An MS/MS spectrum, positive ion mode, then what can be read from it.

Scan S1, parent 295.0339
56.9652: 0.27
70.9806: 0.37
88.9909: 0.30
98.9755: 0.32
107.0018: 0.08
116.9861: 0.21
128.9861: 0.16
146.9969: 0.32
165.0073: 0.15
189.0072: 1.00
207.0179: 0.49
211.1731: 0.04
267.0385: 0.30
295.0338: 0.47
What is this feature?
Probably not a sample metabolite as such: calcium adduct ion, CaC8H15O9+. Confidence 0.79. RT 1.6 min.

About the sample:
Species: Eurotium cristatum
Project: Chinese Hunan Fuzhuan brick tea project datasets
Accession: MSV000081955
